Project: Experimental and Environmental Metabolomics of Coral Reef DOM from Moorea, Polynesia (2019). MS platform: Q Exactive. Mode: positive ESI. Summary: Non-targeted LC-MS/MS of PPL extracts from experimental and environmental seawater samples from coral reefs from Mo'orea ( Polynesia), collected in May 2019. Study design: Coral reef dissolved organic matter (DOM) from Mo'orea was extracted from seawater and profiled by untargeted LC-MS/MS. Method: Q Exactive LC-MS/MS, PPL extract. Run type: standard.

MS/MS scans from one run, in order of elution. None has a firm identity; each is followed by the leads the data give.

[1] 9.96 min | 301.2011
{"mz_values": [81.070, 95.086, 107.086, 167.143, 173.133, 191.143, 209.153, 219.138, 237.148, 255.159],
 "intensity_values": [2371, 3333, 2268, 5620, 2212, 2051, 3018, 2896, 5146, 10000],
 "label": ["C6H9+", "C7H11+", "C8H11+", "C11H19O+", "C13H17+", "C13H19O+", "C13H21O2+", "C14H19O2+", "C14H21O3+", "C14H23O4+"]}
What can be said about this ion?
Likely formula C16H28O5 ([M+H]+, ion C16H29O5+). Estimated probability 0.85.

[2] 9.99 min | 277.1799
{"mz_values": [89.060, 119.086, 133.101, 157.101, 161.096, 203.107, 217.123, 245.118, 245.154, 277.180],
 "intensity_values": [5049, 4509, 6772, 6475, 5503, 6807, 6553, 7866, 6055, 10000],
 "label": ["", "C9H11+", "C10H13+", "C12H13+", "C11H13O+", "C13H15O2+", "C14H17O2+", "", "C16H21O2+", "C17H25O3+ precursor"]}
Identity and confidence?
Ion formula C17H25O3+; adduct and structure open. Estimated probability 1.00.

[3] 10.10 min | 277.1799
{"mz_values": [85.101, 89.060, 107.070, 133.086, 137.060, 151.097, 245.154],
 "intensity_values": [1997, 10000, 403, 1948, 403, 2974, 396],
 "label": ["C6H13+", "", "C4H11O3+", "", "C8H9O2+", "", ""]}
Which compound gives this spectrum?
Likely formula C17H24O3 ([M+H]+, ion C17H25O3+). Estimated probability 0.77.

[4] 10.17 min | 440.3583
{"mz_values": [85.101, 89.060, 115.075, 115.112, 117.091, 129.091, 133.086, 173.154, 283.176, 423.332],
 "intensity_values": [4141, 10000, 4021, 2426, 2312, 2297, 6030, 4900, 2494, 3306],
 "label": ["C6H13+", "C4H9O2+", "C6H11O2+", "C7H15O+", "C6H13O2+", "C7H13O2+", "C6H13O3+", "C10H21O2+", "C12H27O7+", "C22H47O7+"]}
What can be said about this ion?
Likely formula C22H46O7 ([M+NH4]+, ion C22H50NO7+). Likely class: Organooxygen compounds. This scan alone may not settle the call. Estimated probability 0.93.
Possible structures for C22H46O7 [M+NH4]+ (probability): CCCCCCCCCCOCCOCCOCCOCCOCCOCCO 41%; CC(C)CCCCCCCOCCOCCOCCOCCOCCOCCO 5%; other 54%

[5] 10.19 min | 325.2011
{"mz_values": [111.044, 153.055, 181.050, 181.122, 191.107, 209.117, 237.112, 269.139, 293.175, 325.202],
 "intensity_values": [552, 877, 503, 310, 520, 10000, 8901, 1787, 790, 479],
 "label": ["C6H7O2+", "C8H9O3+", "C9H9O4+", "", "C12H15O2+", "C12H17O3+", "C13H17O4+", "C14H21O5+", "C17H25O4+", "C18H29O5+ precursor"]}
Identity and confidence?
Likely formula C18H28O5 ([M+H]+, ion C18H29O5+). Estimated probability 0.84.

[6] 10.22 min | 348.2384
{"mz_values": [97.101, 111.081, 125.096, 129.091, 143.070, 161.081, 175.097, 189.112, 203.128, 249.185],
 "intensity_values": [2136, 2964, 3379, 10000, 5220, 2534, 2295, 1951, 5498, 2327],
 "label": ["C7H13+", "C7H11O+", "C8H13O+", "C7H13O2+", "C7H11O3+", "C7H13O4+", "C8H15O4+", "C9H17O4+", "C10H19O4+", "C16H25O2+"]}
Best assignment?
Likely formula C17H30O6 ([M+NH4]+, ion C17H34NO6+). Estimated probability 0.73.

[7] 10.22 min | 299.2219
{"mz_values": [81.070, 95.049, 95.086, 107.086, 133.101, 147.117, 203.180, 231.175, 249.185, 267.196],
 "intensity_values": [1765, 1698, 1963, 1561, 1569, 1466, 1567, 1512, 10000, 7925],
 "label": ["C6H9+", "C6H7O+", "C7H11+", "C8H11+", "C10H13+", "C11H15+", "C15H23+", "C16H23O+", "C16H25O2+", "C16H27O3+"]}
What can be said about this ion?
Tentatively the lipid FA 16:2;O2 methyl ester (C17H30O4, [M+H]+). Estimated probability 0.54.

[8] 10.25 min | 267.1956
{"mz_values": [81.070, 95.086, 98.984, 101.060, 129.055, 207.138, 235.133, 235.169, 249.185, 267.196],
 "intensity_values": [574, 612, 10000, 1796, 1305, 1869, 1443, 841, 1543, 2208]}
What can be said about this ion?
Ion formula C16H27O3+; adduct and structure open. Possibly formed in the source. Much of the strong signal is not assigned to this ion.

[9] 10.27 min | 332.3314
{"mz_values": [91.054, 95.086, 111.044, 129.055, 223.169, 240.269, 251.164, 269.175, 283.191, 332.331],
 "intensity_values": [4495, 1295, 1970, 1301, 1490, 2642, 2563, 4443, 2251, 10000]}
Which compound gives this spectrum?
[M]+ of C23H42N; probably Benzyl-dimethyl-tetradecylammonium, CCCCCCCCCCCCCC[N+](C)(C)Cc1ccccc1 or a near isomer.

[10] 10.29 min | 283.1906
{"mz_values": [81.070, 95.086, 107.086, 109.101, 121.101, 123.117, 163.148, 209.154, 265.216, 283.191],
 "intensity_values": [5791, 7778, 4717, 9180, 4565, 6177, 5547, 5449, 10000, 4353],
 "label": ["C6H9+", "C7H11+", "C8H11+", "C8H13+", "C9H13+", "C9H15+", "C12H19+", "C13H21O2+", "", "C16H27O4+ precursor"]}
Identity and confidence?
Likely formula C16H26O4 ([M+H]+, ion C16H27O4+). Estimated probability 0.81.

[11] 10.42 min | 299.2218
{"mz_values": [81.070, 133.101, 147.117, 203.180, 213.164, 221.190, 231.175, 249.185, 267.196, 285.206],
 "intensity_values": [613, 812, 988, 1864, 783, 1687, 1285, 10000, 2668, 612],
 "label": ["C6H9+", "C10H13+", "C11H15+", "C15H23+", "C16H21+", "C15H25O+", "C16H23O+", "C16H25O2+", "C16H27O3+", "C16H29O4+"]}
Best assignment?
Tentatively the lipid FA 16:2;O2 methyl ester (C17H30O4, [M+H]+). Estimated probability 0.55.

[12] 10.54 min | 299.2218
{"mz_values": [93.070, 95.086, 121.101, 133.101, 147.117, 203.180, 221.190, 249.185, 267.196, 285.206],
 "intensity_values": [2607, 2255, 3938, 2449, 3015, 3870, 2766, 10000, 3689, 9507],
 "label": ["C7H9+", "C7H11+", "C9H13+", "C10H13+", "C11H15+", "C15H23+", "C15H25O+", "C16H25O2+", "C16H27O3+", "C16H29O4+"]}
Annotation?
Tentatively the lipid FA 16:2;O2 methyl ester (C17H30O4, [M+H]+). Estimated probability 0.54.

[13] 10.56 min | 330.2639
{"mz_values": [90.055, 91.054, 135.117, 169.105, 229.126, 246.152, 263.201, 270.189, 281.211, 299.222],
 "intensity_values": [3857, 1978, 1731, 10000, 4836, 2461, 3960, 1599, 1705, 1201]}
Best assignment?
Best ion formula, uncertain: C18H36NO4+. Much of the strong signal is not assigned to this ion.

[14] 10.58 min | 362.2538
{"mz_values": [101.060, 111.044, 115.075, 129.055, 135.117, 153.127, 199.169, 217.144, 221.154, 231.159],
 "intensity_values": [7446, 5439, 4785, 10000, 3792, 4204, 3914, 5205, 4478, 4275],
 "label": ["C5H9O2+", "C6H7O2+", "C6H11O2+", "C6H9O3+", "C10H15+", "C10H17O+", "C12H23O2+", "C11H21O4+", "", "C12H23O4+"]}
What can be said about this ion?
Best ion formula, uncertain: C18H36NO6+. Estimated probability 0.63.

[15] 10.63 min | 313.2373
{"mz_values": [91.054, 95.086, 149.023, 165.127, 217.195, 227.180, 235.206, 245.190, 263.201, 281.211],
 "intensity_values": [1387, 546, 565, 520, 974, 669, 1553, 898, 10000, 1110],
 "label": ["C7H7+", "C7H11+", "", "C11H17O+", "C16H25+", "C17H23+", "C16H27O+", "C17H25O+", "C17H27O2+", "C17H29O3+"]}
What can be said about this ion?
Tentatively the lipid FA 17:2;O2 methyl ester (C18H32O4, [M+H]+). Estimated probability 0.54.

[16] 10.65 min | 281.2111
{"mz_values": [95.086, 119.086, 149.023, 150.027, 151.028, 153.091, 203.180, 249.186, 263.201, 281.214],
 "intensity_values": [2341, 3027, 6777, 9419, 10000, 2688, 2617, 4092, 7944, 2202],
 "label": ["C7H11+", "C9H11+", "", "", "", "C9H13O2+", "C15H23+", "C16H25O2+", "C17H27O2+", "C17H29O3+ precursor"]}
Which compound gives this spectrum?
Best ion formula, uncertain: C17H29O3+. Estimated probability 0.75.

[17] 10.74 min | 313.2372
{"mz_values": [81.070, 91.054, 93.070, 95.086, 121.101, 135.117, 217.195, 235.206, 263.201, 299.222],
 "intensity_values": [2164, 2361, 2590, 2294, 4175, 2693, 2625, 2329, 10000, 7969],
 "label": ["C6H9+", "C7H7+", "C7H9+", "C7H11+", "C9H13+", "C10H15+", "C16H25+", "C16H27O+", "C17H27O2+", "C17H31O4+"]}
Best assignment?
Tentatively the lipid FA 17:2;O2 methyl ester (C18H32O4, [M+H]+). Estimated probability 0.53.

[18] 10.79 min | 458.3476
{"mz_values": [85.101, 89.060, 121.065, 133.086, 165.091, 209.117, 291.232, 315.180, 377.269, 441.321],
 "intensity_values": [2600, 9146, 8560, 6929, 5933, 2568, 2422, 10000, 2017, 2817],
 "label": ["C6H13+", "", "C8H9O+", "", "C10H13O2+", "C12H17O3+", "", "C16H27O6+", "C23H37O4+", "C25H45O6+"]}
What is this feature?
Tentatively CCCCCCCCCc1ccc(OCCOCCOCCOCCOCCO)cc1 or a related isomer (C25H44O6, [M+NH4]+). Estimated probability 0.51.
Possible structures for C25H44O6 [M+NH4]+ (probability): CCCCCCC(C)(C)c1ccc(OCCOCCOCCOCCOCCO)cc1 28%; CCCCCCCCCc1ccc(OCCOCCOCCOCCOCCO)cc1 14%; other 58%

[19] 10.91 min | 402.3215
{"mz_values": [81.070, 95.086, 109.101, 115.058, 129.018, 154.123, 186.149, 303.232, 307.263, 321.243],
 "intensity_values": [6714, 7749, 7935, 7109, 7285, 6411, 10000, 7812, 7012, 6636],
 "label": ["C6H9+", "C7H11+", "C8H13+", "", "C5H5O4+", "C9H16NO+", "C10H20NO2+", "C20H31O2+", "C20H35O2+", "C20H33O3+"]}
What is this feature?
Best ion formula, uncertain: C22H44NO5+. Estimated probability 0.83.

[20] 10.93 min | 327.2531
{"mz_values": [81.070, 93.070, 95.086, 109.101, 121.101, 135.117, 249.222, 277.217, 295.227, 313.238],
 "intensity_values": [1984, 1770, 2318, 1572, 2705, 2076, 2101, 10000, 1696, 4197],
 "label": ["C6H9+", "C7H9+", "C7H11+", "C8H13+", "C9H13+", "C10H15+", "C17H29O+", "C18H29O2+", "C18H31O3+", "C18H33O4+"]}
What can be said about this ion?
Likely formula C19H34O4 ([M+H]+, ion C19H35O4+). Estimated probability 0.76.

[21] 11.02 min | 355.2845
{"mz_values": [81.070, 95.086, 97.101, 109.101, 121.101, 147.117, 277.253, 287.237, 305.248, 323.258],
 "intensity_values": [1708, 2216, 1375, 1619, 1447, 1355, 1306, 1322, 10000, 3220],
 "label": ["C6H9+", "C7H11+", "C7H13+", "C8H13+", "C9H13+", "C11H15+", "C19H33O+", "C20H31O+", "C20H33O2+", "C20H35O3+"]}
Annotation?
Likely formula C21H38O4 ([M+H]+, ion C21H39O4+). Estimated probability 0.93.

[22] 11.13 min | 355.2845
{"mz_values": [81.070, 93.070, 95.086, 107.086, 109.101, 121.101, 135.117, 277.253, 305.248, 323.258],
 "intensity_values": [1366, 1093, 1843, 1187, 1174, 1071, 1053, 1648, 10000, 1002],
 "label": ["C6H9+", "C7H9+", "C7H11+", "C8H11+", "C8H13+", "C9H13+", "C10H15+", "C19H33O+", "C20H33O2+", "C20H35O3+"]}
Annotation?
Likely formula C21H38O4 ([M+H]+, ion C21H39O4+). Estimated probability 0.93.

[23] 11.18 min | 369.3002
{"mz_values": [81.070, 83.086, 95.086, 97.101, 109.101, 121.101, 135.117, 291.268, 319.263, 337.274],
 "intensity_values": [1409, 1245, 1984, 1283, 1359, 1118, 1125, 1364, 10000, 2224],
 "label": ["C6H9+", "C6H11+", "C7H11+", "C7H13+", "C8H13+", "C9H13+", "C10H15+", "C20H35O+", "C21H35O2+", "C21H37O3+"]}
Best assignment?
Likely formula C22H40O4 ([M+H]+, ion C22H41O4+). Estimated probability 0.88.

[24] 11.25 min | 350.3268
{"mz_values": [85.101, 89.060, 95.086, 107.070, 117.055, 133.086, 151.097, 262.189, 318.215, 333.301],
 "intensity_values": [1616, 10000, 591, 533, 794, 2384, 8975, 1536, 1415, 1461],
 "label": ["C6H13+", "", "C7H11+", "C4H11O3+", "C5H9O3+", "", "C6H15O4+", "", "", "C19H41O4+"]}
Which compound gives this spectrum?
Tentatively 2-[2-(2-tridecoxyethoxy)ethoxy]ethanol, CCCCCCCCCCCCCOCCOCCOCCO or a related isomer (C19H40O4, [M+NH4]+). Estimated probability 0.56.
Possible structures for C19H40O4 [M+NH4]+ (probability): 2-[2-(2-tridecoxyethoxy)ethoxy]ethanol, CCCCCCCCCCCCCOCCOCCOCCO 56%; other 44%

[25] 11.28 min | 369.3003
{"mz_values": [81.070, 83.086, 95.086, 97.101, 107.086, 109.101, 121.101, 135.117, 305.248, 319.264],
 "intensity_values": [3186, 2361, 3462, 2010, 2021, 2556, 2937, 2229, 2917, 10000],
 "label": ["C6H9+", "C6H11+", "C7H11+", "C7H13+", "C8H11+", "C8H13+", "C9H13+", "C10H15+", "C20H33O2+", "C21H35O2+"]}
Which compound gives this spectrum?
Likely formula C22H40O4 ([M+H]+, ion C22H41O4+). Estimated probability 0.87.

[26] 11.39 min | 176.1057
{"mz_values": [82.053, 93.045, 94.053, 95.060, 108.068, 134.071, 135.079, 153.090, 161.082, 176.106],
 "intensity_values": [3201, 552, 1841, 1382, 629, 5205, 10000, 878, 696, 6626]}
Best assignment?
Low-mass fragments fit 161.082 C8H9N4+, 134.071 C7H8N3+. No confident formula. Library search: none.

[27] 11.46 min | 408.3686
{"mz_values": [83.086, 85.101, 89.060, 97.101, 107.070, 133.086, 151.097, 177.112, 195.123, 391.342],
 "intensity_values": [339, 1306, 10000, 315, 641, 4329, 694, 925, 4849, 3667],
 "label": ["", "C6H13+", "", "", "C4H11O3+", "", "C6H15O4+", "", "C8H19O5+", "C22H47O5+"]}
Best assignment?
Tentatively 2-[2-[2-(2-tetradecoxyethoxy)ethoxy]ethoxy]ethanol, CCCCCCCCCCCCCCOCCOCCOCCOCCO or a related isomer (C22H46O5, [M+NH4]+). Estimated probability 0.69.
Possible structures for C22H46O5 [M+NH4]+ (probability): 2-[2-[2-(2-tetradecoxyethoxy)ethoxy]ethoxy]ethanol, CCCCCCCCCCCCCCOCCOCCOCCOCCO 69%; other 31%

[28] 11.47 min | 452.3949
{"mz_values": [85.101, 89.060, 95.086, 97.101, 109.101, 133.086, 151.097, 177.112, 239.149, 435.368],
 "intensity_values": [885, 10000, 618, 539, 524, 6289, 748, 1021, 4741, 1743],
 "label": ["C6H13+", "", "C7H11+", "C7H13+", "C8H13+", "", "C6H15O4+", "", "C10H23O6+", "C24H51O6+"]}
What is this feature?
Tentatively CCCCCCCCCCCCCCOCCOCCOCCOCCOCCO or a related isomer (C24H50O6, [M+NH4]+). Estimated probability 0.52.
Possible structures for C24H50O6 [M+NH4]+ (probability): CCCCCCCCCCCCCCOCCOCCOCCOCCOCCO 22%; other 78%

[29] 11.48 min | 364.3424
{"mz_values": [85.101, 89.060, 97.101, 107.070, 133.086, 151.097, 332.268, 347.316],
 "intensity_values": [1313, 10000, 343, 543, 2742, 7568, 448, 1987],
 "label": ["C6H13+", "", "", "C4H11O3+", "", "C6H15O4+", "", "C20H43O4+"]}
What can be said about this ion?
Tentatively 2-[2-(2-tetradecoxyethoxy)ethoxy]ethanol, CCCCCCCCCCCCCCOCCOCCOCCO or a related isomer (C20H42O4, [M+NH4]+). Likely class: Organooxygen compounds. Estimated probability 0.61.
Possible structures for C20H42O4 [M+NH4]+ (probability): 2-[2-(2-tetradecoxyethoxy)ethoxy]ethanol, CCCCCCCCCCCCCCOCCOCCOCCO 61%; other 39%

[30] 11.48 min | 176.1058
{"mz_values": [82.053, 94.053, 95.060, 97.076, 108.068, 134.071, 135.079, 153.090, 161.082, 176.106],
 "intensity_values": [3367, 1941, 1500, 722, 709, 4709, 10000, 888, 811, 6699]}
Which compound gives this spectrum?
Low-mass fragments fit 161.082 C8H9N4+, 134.071 C7H8N3+. No confident formula. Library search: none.
